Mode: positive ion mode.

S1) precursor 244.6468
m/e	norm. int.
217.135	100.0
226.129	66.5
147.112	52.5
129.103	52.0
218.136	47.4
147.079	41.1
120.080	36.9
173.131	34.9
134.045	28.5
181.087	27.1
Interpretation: Unassigned. RT 1.6 min.

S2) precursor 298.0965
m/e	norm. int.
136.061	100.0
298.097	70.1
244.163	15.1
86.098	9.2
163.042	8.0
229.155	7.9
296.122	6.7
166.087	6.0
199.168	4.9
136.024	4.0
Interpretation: [M+H]+ of C11H15N5O3S; best candidate, uncertain: 5'-methylthioadenosine, CSCC1OC(n2cnc3c(N)ncnc32)C(O)C1O. Likely class: 5'-deoxyribonucleosides. RT 1.6 min.
Chance of each structure for C11H15N5O3S [M+H]+: 5'-methylthioadenosine, CSCC1OC(n2cnc3c(N)ncnc32)C(O)C1O, p=0.58; CSC1C(O)C(CO)OC1n1cnc2c(N)ncnc21, p=0.09; CC1(n2cnc3c(N)ncnc32)OC(CO)C(O)C1S, p=0.03; none of these, p=0.30
Peaks: 298.097 = C11H16N5O3S+ precursor; 163.042 = C6H11O3S+; 136.061 = C5H6N5+

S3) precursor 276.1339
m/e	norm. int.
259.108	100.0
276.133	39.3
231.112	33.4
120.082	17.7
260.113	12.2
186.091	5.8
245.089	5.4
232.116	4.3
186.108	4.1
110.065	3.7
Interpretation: Tentatively Cyclo(S-Phe-S-Gln), NC(=O)CCC1NC(=O)C(Cc2ccccc2)NC1=O or a related isomer (C14H17N3O3, [M+H]+). Likely class: Carboxylic acids and derivatives. RT 1.7 min.
Chance of each structure for C14H17N3O3 [M+H]+: Cyclo(S-Phe-S-Gln), NC(=O)CCC1NC(=O)C(Cc2ccccc2)NC1=O, p=0.61; none of these, p=0.39
Peaks: 276.133 = C14H18N3O3+ precursor; 259.108 = C14H15N2O3+ loss of NH3; 245.089 = C13H13N2O3+ loss of CH5N; 231.112 = C13H15N2O2+ loss of CH3NO; 186.091 = C12H12NO+ loss of C2H6N2O2; 120.082 = C8H10N+

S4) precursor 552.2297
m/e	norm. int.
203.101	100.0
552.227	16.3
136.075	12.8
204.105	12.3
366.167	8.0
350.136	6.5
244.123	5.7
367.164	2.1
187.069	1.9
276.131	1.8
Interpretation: Tentatively CC(NC(=O)C(N)CC(=O)O)C(=O)NC(Cc1ccc(O)cc1)C(=O)N1CCCC1C(=O)NC(CO)C(=O)O or a related isomer (C24H33N5O10, [M+H]+). Likely class: Polypeptides. RT 1.7 min.
Chance of each structure for C24H33N5O10 [M+H]+: CC(NC(=O)C(N)CC(=O)O)C(=O)NC(Cc1ccc(O)cc1)C(=O)N1CCCC1C(=O)NC(CO)C(=O)O, p=0.53; none of these, p=0.47
Peaks: 552.227 = C24H34N5O10+ precursor; 244.123 = C5H18N5O6+; 203.101 = C8H15N2O4+; 136.075 = C8H10NO+

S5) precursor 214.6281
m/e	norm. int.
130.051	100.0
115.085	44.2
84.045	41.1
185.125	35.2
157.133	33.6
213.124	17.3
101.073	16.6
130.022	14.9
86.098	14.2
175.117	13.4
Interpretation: Unknown. RT 1.6 min.

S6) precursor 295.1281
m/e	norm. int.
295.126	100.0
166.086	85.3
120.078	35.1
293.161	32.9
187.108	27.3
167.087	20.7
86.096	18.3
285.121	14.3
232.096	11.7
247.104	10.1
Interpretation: [M+H]+ of C14H18N2O5; best candidate, uncertain: Glutamylphenylalanine, NC(CCC(=O)NC(Cc1ccccc1)C(=O)O)C(=O)O. Likely class: Carboxylic acids and derivatives. RT 1.5 min.
Chance of each structure for C14H18N2O5 [M+H]+: Glutamylphenylalanine, NC(CCC(=O)NC(Cc1ccccc1)C(=O)O)C(=O)O, p=0.58; CC(=O)NC(CO)C(=O)NC(Cc1ccccc1)C(=O)O, p=0.07; none of these, p=0.35
Peaks: 295.126 = C14H19N2O5+ precursor; 247.104 = C13H15N2O3+ loss of CH4O2; 232.096 = C13H14NO3+ loss of CH5NO2; 187.108 = C8H15N2O3+; 166.086 = C9H12NO2+; 86.096 = C5H12N+

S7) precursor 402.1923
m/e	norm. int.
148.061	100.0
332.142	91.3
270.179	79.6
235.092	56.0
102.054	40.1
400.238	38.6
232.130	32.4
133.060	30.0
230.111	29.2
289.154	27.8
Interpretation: Low-mass fragments fit 102.054 C4H8NO2+. RT 1.4 min.

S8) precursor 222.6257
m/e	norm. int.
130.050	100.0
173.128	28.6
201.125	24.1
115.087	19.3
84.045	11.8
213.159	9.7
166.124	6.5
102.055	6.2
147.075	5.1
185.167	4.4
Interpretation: No confident match or formula. RT 1.6 min.

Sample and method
Sample origin: Staphylococcus epidermidis
Instrument: maXis
Preparation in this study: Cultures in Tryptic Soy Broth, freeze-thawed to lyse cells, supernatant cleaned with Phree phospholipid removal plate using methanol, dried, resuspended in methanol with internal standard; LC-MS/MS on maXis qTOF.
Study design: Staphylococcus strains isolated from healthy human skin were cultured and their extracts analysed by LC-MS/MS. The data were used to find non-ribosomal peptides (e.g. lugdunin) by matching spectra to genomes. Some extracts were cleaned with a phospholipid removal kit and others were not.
Setting: healthy human skin isolate
Material: bacterial culture supernatant extract
Medium: Tryptic Soy Broth
Extract: methanol
Dataset: Staphylococcus healthy skin isolates
Repository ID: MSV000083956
